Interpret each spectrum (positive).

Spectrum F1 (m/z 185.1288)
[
75.0270; 6
83.0871; 31
126.0926; 100 "C7H12NO+ loss of C2H5NO"
136.0228; 6
140.1049; 6
142.9640; 7
149.0585; 6
154.9712; 8
163.9707; 8
185.1287; 80 "precursor"
]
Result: C9H17N2O2+; most likely C9H16N2O2 as [M+H]+. No structure assigned. A better scan would help confirm this. Estimated probability 0.80. Elutes at 119 s.

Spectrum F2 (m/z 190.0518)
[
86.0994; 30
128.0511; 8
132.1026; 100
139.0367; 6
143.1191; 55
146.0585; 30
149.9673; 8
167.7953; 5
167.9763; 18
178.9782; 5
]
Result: No confident formula. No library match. Elutes at 53 s.

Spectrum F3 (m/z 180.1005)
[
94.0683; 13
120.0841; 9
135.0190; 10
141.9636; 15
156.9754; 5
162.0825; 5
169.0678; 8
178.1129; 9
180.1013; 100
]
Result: Tentative composition C8H15NNaO2+. A better scan would help confirm this. Elutes at 127 s.

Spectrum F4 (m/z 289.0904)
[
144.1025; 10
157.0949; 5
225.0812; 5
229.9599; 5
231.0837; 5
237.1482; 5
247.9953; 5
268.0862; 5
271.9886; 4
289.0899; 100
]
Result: No confident formula. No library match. Elutes at 82 s.

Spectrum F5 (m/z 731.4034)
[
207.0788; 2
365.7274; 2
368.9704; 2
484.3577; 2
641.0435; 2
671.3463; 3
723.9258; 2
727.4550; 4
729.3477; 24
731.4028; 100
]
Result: Tentative composition C31H64NaO17+. Another ion of the same compound would help confirm this. Elutes at 184 s.

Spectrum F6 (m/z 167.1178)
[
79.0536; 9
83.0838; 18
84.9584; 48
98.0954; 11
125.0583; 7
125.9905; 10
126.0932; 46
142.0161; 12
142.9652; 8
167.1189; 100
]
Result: The ion is C9H15N2O+. Another ion of the same compound would help confirm this. Some main peaks are unassigned, so the spectrum may be mixed. Elutes at 149 s.

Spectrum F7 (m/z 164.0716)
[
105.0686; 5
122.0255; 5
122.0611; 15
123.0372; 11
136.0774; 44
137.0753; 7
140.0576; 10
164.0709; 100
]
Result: The ion is C9H10NO2+. A better scan would help confirm this. Elutes at 134 s.

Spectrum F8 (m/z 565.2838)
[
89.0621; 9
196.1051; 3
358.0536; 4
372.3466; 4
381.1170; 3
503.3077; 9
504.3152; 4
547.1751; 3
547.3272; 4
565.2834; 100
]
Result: Tentative composition C24H46NaO13+. Another ion of the same compound would help confirm this. Elutes at 162 s.

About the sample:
Sample origin: Homo sapiens
Instrument: maXis impact HD
Material: stool (fecal swab)
Method: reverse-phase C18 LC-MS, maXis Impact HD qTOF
Extract: 90% ethanol-water
Dataset: American Gut Phase 1 - Metabolomics
Tags: human, stool, fecal, metabolome
